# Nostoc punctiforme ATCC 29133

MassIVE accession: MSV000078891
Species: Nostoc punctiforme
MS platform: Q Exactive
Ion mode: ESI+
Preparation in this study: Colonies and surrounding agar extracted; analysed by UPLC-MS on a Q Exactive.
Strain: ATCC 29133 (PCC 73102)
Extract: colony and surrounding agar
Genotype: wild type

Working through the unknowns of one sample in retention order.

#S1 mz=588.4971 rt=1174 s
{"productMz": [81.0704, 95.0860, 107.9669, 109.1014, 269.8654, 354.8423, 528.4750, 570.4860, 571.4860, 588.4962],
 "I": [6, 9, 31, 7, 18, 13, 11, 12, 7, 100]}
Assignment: Fragments with one fitting formula: 109.1014 C8H13+, 95.0860 C7H11+, 81.0704 C6H9+.

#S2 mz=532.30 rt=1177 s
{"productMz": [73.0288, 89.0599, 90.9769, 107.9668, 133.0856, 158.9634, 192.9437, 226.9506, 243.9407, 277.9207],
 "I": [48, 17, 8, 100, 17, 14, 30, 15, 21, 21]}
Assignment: Fragments with one fitting formula: 89.0599 C4H9O2+, 73.0288 C3H5O2+.

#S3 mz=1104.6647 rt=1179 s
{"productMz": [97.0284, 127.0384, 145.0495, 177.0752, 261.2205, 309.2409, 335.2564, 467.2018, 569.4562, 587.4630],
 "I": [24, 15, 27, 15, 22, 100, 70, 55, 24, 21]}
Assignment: No annotation.

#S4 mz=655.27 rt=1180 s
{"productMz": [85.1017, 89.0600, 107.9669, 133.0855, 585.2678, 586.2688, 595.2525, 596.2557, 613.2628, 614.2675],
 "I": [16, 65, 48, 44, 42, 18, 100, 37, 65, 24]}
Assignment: Fragments with one fitting formula: 89.0600 C4H9O2+, 85.1017 C6H13+.

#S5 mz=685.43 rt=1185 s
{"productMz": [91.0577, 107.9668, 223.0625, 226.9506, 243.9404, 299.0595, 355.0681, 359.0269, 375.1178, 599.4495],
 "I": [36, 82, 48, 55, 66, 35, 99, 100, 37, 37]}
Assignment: Not annotated.

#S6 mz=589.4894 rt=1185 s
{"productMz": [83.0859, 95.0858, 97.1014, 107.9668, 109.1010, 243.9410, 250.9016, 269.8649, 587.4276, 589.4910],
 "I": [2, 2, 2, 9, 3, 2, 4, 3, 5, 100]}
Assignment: Fragments with one fitting formula: 109.1010 C8H13+, 97.1014 C7H13+, 95.0858 C7H11+, 83.0859 C6H11+.

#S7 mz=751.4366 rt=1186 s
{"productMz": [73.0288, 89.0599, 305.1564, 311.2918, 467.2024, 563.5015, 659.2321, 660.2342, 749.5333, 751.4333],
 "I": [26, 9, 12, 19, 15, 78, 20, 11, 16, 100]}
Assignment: Fragments with one fitting formula: 89.0599 C4H9O2+, 73.0288 C3H5O2+.

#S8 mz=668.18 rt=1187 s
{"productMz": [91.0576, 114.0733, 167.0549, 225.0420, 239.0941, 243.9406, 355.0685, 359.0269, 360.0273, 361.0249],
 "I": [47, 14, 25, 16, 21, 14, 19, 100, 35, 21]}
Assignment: Likely siloxane background ion. (p = 0.95)

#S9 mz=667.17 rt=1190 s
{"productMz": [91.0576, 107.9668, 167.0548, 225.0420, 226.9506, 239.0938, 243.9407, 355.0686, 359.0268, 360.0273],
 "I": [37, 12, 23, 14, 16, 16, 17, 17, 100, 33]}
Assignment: Likely siloxane background ion. (p = 0.95)

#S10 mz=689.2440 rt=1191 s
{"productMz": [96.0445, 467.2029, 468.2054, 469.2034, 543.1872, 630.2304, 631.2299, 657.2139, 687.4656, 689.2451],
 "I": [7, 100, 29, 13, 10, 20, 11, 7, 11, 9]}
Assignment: Fragments with one fitting formula: 96.0445 C5H6NO+.

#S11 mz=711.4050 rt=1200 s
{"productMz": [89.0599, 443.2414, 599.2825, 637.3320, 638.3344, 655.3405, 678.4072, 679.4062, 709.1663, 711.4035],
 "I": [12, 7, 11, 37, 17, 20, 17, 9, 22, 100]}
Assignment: Fragments with one fitting formula: 89.0599 C4H9O2+.

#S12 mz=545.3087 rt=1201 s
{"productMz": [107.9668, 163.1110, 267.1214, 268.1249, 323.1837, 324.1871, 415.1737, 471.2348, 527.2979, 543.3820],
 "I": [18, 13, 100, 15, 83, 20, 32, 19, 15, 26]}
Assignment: No annotation.

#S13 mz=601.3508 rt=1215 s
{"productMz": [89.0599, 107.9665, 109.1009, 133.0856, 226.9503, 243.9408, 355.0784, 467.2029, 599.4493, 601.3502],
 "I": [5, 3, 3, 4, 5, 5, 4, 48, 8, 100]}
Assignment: Fragments with one fitting formula: 109.1009 C8H13+, 89.0599 C4H9O2+.

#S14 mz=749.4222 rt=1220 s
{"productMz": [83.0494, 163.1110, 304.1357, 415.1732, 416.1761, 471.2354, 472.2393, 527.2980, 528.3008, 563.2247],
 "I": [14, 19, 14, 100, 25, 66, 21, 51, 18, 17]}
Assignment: Fragments with one fitting formula: 83.0494 C5H7O+.

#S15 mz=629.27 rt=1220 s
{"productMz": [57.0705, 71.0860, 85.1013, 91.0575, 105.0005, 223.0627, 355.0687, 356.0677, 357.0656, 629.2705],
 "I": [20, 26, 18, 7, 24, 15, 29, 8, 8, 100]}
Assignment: Fragments with one fitting formula: 85.1013 C6H13+, 71.0860 C5H11+, 57.0705 C4H9+.

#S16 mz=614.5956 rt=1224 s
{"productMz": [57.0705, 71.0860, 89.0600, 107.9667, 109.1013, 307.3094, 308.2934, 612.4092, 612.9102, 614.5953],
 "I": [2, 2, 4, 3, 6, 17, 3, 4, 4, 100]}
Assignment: Fragments with one fitting formula: 109.1013 C8H13+, 89.0600 C4H9O2+, 71.0860 C5H11+, 57.0705 C4H9+.

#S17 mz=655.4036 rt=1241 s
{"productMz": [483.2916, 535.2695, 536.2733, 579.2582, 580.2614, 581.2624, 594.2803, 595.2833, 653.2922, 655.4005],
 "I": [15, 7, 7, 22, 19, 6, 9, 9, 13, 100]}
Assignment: Unassigned.

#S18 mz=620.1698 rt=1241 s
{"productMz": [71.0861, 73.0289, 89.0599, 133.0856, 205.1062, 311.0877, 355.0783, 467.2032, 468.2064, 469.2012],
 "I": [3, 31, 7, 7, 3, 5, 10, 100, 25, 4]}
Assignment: Fragments with one fitting formula: 89.0599 C4H9O2+, 73.0289 C3H5O2+.

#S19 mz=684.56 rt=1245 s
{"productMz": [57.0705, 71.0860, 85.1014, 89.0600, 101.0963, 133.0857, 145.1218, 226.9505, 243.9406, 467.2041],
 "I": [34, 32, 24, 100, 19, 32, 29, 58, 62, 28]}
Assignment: Fragments with one fitting formula: 101.0963 C6H13O+, 89.0600 C4H9O2+, 85.1014 C6H13+, 71.0860 C5H11+, 57.0705 C4H9+.

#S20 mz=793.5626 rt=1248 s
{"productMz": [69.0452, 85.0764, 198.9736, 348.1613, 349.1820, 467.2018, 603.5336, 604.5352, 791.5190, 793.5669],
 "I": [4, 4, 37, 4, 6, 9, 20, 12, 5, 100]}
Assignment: Fragments with one fitting formula: 85.0764 C4H9N2+, 69.0452 C3H5N2+.

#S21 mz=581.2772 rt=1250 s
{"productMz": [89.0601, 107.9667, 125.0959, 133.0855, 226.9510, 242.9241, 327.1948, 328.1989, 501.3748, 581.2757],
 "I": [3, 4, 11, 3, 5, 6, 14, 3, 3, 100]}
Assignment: Fragments with one fitting formula: 89.0601 C4H9O2+.

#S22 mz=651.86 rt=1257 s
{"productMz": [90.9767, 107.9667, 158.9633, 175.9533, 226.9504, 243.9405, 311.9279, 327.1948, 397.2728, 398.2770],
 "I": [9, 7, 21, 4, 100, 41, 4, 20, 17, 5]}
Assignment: Likely inorganic or metal-containing ion. (p = 0.80)

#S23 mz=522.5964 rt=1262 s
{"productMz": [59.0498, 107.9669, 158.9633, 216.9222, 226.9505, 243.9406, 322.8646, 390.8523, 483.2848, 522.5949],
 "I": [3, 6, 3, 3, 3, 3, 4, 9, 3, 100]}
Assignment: Fragments with one fitting formula: 59.0498 C3H7O+.

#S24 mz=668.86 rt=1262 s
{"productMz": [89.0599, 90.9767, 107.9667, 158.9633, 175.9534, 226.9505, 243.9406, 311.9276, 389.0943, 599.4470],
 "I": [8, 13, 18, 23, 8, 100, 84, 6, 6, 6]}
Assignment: Likely inorganic or metal-containing ion. (p = 0.80)

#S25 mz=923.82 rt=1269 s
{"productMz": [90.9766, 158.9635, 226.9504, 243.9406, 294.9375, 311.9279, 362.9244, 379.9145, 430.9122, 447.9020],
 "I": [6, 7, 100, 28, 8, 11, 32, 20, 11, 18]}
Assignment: Likely salt cluster ion: C12H12NO27Na14+. (p = 0.84)

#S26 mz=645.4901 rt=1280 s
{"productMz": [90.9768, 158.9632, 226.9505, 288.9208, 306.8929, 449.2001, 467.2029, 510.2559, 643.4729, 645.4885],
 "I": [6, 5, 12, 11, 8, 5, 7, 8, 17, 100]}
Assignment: No annotation.

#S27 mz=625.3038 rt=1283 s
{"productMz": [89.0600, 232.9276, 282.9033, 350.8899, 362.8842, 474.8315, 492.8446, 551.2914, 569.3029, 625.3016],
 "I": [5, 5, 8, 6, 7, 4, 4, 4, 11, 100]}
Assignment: Fragments with one fitting formula: 89.0600 C4H9O2+.

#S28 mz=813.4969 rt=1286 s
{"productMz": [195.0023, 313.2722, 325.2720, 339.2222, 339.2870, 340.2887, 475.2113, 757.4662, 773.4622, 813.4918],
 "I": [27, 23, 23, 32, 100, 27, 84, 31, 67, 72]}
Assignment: Not annotated.

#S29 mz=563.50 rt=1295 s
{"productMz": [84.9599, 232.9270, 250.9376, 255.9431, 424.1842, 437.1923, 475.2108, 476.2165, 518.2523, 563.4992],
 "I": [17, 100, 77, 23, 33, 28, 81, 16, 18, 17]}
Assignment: No annotation.

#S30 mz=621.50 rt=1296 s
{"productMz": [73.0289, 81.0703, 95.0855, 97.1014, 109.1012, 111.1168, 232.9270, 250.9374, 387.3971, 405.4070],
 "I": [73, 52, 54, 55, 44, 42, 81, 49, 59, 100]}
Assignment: Fragments with one fitting formula: 111.1168 C8H15+, 109.1012 C8H13+, 97.1014 C7H13+, 95.0855 C7H11+, 81.0703 C6H9+, 73.0289 C3H5O2+.

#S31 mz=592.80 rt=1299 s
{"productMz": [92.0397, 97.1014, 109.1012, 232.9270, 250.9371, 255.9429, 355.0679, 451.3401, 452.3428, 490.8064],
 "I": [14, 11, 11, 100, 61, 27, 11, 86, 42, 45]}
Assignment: Fragments with one fitting formula: 109.1012 C8H13+, 97.1014 C7H13+.

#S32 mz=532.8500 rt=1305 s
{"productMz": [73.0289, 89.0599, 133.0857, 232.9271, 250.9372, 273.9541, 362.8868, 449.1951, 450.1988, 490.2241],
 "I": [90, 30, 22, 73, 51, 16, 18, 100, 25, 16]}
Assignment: Likely inorganic or metal-containing ion. A better scan would help confirm this. (p = 0.78)

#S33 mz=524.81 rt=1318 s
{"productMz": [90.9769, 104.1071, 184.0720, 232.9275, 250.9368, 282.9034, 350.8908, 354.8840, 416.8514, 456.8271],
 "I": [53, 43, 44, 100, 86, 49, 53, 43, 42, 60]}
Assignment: Likely inorganic or metal-containing ion. (p = 0.65)
